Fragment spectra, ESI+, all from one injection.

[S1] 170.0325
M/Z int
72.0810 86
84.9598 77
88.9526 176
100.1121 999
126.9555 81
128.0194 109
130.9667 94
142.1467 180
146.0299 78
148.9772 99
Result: Composition C4H9KN3O2+; not identified further. Another ion of the same compound would help confirm this. Much of the strong signal is not assigned to this ion. Observed at 25 s.

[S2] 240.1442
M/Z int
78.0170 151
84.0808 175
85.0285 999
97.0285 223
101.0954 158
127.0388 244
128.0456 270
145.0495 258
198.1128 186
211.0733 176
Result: [M+NH4]+ of C9H18O6; a weak lead is 2-(hydroxymethyl)-6-propan-2-yloxyoxane-3,4,5-triol, CC(C)OC1OC(CO)C(O)C(O)C1O or something close to it. Observed at 29 s.
Assigned peaks: 85.0285 = C4H5O2+ (loss of C5H17NO4) | 97.0285 = C5H5O2+ (loss of C4H17NO4) | 101.0954 = C6H13O+ (loss of C3H9NO5) | 127.0388 = C6H7O3+ (loss of C3H15NO3) | 145.0495 = C6H9O4+ (loss of C3H13NO2)
Possible structures for C9H18O6 [M+NH4]+ (probability): 0.51 2-(hydroxymethyl)-6-propan-2-yloxyoxane-3,4,5-triol, CC(C)OC1OC(CO)C(O)C(O)C1O | 0.49 something else

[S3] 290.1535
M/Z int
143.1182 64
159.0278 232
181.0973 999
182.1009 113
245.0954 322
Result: Tentative composition C12H24N3O3S+. Observed at 30 s.
Assigned peaks: 143.1182 = C7H15N2O+ (loss of C5H9NO2S) | 181.0973 = C9H13N2O2+ (loss of C3H11NOS) | 245.0954 = C10H17N2O3S+ (loss of C2H7N)

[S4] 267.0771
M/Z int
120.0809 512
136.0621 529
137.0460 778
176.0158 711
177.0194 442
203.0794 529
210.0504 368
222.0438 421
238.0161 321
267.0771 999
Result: Tentative composition C10H16N2NaO3S+. Another ion of the same compound would help confirm this. Observed at 30 s.

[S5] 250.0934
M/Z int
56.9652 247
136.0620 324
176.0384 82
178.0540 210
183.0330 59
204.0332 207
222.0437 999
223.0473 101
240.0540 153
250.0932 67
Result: Tentative composition C10H12N5O3+. Another ion of the same compound would help confirm this. Much of the strong signal is not assigned to this ion. Observed at 31 s.

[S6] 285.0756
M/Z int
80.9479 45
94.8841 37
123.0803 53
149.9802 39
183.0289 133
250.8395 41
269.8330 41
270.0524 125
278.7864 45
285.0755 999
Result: Composition C16H13O5+; not identified further. Observed at 212 s.

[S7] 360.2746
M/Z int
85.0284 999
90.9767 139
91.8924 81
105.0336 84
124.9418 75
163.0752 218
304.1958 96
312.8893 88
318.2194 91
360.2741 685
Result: Composition C19H38NO5+; not identified further. Likely class: Fatty Acyls. A better scan would help confirm this. Observed at 239 s.
Assigned peaks: 85.0284 = C4H5O2+ | 105.0336 = C7H5O+ | 163.0752 = C10H11O2+ (loss of C9H27NO3) | 360.2741 = C19H38NO5+ (precursor)

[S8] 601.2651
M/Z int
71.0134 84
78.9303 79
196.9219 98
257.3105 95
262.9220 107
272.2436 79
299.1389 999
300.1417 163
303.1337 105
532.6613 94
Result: Tentative composition C33H37N4O7+. Observed at 253 s.
Assigned peaks: 71.0134 = C3H3O2+ | 299.1389 = C17H19N2O3+ | 303.1337 = C16H19N2O4+

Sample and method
Species: Mus sp.
Instrument: Q Exactive
Material: small intestine lumen contents
Title: Mice GI lumen contents
Keywords: Metabolomics, Mice, Mice GI contents
Accession: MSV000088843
